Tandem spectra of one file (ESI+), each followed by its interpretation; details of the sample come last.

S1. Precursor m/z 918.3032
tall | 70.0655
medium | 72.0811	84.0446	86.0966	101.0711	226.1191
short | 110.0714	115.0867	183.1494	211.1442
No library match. No confident formula. Low-mass fragments fit 115.0867 C5H11N2O+, 110.0714 C5H8N3+, 101.0711 C4H9N2O+, 86.0966 C5H12N+, 84.0446 C4H6NO+, 72.0811 C4H10N+, 70.0655 C4H8N+. Retention time: 290 s.

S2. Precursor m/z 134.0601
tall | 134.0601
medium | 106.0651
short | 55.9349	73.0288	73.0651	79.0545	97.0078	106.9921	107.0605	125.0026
Tentative composition C8H8NO+. Retention time: 68 s.

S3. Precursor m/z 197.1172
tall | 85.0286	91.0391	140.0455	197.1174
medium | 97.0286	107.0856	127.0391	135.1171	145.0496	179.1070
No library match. No confident formula. Precursor loses H2O to 179.1070. Low-mass fragments fit 140.0455 C5H6N3O2+, 135.1171 C10H15+, 127.0391 C6H7O3+, 107.0856 C8H11+, 97.0286 C5H5O2+, 91.0391 C3H7O3+, 85.0286 C4H5O2+. Retention time: 47 s.

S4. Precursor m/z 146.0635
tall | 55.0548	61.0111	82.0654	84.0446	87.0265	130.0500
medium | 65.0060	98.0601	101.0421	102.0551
Tentative composition C6H12NOS+. Retention time: 26 s.
Chance of each structure for C6H11NOS [M+H]+: 5-methylsulfinylpentyl nitrile, C[S+]([O-])CCCCC#N, p=0.13 | not listed, p=0.87
Assigned peaks: 55.0548 = C4H7+ | 61.0111 = C2H5S+ | 65.0060 = CH5OS+ | 82.0654 = C5H8N+ | 84.0446 = C4H6NO+ | 87.0265 = C4H7S+ | 98.0601 = C5H8NO+ | 101.0421 = C5H9S+

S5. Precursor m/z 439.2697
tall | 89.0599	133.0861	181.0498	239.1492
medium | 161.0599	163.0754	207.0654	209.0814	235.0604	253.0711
Tentative composition C24H39O7+. This spectrum alone may not be enough to confirm it. Retention time: 418 s.
Assigned peaks: 161.0599 = C10H9O2+ | 163.0754 = C10H11O2+ | 181.0498 = C9H9O4+ | 207.0654 = C11H11O4+ | 209.0814 = C11H13O4+ | 235.0604 = C12H11O5+ | 239.1492 = C10H23O6+ | 253.0711 = C12H13O6+

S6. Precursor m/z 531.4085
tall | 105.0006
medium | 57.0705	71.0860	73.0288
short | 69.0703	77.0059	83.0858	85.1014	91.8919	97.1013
[M+H]+ of C30H58O5S; probably CCCCCCCCCCCCOC(=O)CCSCCC(=O)OCCCCCCC(O)CCCCC or a near isomer. Retention time: 467 s.
Chance of each structure for C30H58O5S [M+H]+: Didodecyl 3,3'-sulphinylbispropionate, CCCCCCCCCCCCOC(=O)CC[S+]([O-])CCC(=O)OCCCCCCCCCCCC, p=0.30 | CCCCCCCCCCCCOC(=O)CCSCCC(=O)OCCCCCCC(O)CCCCC, p=0.05 | CCCCCCCCCCCCOC(=O)CCSCC(O)C(=O)OCCCCCCCCCCCC, p=0.04 | CC(C)CCCCCCCCCOC(=O)CC[S+]([O-])CCC(=O)OCCCCCCCCCC(C)C (in silico), p=0.03 | CCCCCCCCCCCCOC(=O)CCSCCC(=O)OCCCCCCCCCCCCO (in silico), p=0.03 | not listed, p=0.55
Assigned peaks: 57.0705 = C4H9+ | 69.0703 = C5H9+ | 71.0860 = C5H11+ | 73.0288 = C3H5O2+ | 77.0059 = C2H5OS+ | 83.0858 = C6H11+ | 85.1014 = C6H13+ | 97.1013 = C7H13+ | 105.0006 = C3H5O2S+

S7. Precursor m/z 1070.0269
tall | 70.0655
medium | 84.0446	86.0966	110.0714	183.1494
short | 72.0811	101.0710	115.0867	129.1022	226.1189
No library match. No confident formula. Low-mass fragments fit 129.1022 C6H13N2O+, 115.0867 C5H11N2O+, 110.0714 C5H8N3+, 101.0710 C4H9N2O+, 86.0966 C5H12N+, 84.0446 C4H6NO+, 72.0811 C4H10N+, 70.0655 C4H8N+. Retention time: 247 s.

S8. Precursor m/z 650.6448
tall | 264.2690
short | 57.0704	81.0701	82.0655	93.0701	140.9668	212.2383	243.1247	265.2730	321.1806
Likely the lipid Cer 42:1;O2 (C42H83NO3, [M+H]+). Retention time: 445 s.
Assigned peaks: 57.0704 = C4H9+ | 81.0701 = C6H9+ | 82.0655 = C5H8N+ | 93.0701 = C7H9+ | 212.2383 = C14H30N+ | 264.2690 = C18H34N+

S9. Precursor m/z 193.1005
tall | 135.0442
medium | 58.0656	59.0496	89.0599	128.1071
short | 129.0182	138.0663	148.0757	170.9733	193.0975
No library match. No confident formula. Low-mass fragments fit 128.1071 C7H14NO+, 89.0599 C4H9O2+, 59.0496 C3H7O+, 58.0656 C3H8N+. Retention time: 58 s.

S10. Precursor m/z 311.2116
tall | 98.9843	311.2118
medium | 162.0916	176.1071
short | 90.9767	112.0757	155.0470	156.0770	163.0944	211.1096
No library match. No confident formula. Low-mass fragments fit 112.0757 C6H10NO+. Retention time: 305 s.

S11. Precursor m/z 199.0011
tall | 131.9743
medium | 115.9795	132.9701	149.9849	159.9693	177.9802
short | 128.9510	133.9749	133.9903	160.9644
Reads as inorganic or metal-containing ion. Retention time: 497 s.

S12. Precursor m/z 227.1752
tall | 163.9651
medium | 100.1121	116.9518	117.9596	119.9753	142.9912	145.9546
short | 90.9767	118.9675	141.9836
The ion is C12H23N2O2+. This scan alone may not settle the call. Some main peaks are unassigned, so the spectrum may be mixed. Retention time: 495 s.

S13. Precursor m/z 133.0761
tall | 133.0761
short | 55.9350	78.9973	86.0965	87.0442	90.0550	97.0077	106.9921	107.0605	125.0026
Tentative composition C8H9N2+. This scan alone may not settle the call. Retention time: 49 s.

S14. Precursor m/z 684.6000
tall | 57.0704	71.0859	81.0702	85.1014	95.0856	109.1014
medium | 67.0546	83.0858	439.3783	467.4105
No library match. No confident formula. Low-mass fragments fit 109.1014 C8H13+, 95.0856 C7H11+, 85.1014 C6H13+, 83.0858 C6H11+, 81.0702 C6H9+, 71.0859 C5H11+, 67.0546 C5H7+, 57.0704 C4H9+. Retention time: 467 s.

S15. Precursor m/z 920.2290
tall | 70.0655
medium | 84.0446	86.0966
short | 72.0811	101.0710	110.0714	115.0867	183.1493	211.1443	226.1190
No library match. No confident formula. Low-mass fragments fit 115.0867 C5H11N2O+, 110.0714 C5H8N3+, 101.0710 C4H9N2O+, 86.0966 C5H12N+, 84.0446 C4H6NO+, 72.0811 C4H10N+, 70.0655 C4H8N+. Retention time: 276 s.

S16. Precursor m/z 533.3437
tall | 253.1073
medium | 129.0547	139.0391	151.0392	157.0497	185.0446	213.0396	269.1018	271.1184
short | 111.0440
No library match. No confident formula. Low-mass fragments fit 157.0497 C7H9O4+, 139.0391 C7H7O3+, 129.0547 C6H9O3+, 111.0440 C6H7O2+. Retention time: 358 s.

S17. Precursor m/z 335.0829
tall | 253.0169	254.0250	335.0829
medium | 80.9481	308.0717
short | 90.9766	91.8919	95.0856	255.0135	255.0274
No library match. No confident formula. Precursor loses HCN to 308.0717. Low-mass fragments fit 95.0856 C7H11+. Retention time: 232 s.

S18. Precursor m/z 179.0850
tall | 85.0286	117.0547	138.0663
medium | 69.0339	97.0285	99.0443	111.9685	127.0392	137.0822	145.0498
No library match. No confident formula. Retention time: 34 s.

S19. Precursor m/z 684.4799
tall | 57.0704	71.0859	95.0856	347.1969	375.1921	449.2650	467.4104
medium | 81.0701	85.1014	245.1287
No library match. No confident formula. Low-mass fragments fit 95.0856 C7H11+, 85.1014 C6H13+, 81.0701 C6H9+, 71.0859 C5H11+. Retention time: 410 s.

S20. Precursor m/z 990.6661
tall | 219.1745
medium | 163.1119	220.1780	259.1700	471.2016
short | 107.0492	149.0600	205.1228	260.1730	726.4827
Tentative composition C59H92NO11+. Retention time: 449 s.
Chance of each structure for C59H88O11 [M+NH4]+: CCC(=O)OCC(COC(=O)CCc1cc(C(C)(C)C)c(O)c(C(C)(C)C)c1)(COC(=O)CCc1cc(C(C)(C)C)c(O)c(C(C)(C)C)c1)COC(=O)CCc1cc(C(C)(C)C)c(O)c(C(C)(C)C)c1, p=0.41 | not listed, p=0.59
Assigned peaks: 107.0492 = C7H7O+ | 149.0600 = C9H9O2+ | 163.1119 = C11H15O+ | 205.1228 = C13H17O2+ | 219.1745 = C15H23O+ | 259.1700 = C17H23O2+ | 471.2016 = C26H31O8+

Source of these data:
Organism: Homo sapiens
Mass spectrometer: Q Exactive
This injection: material: human milk
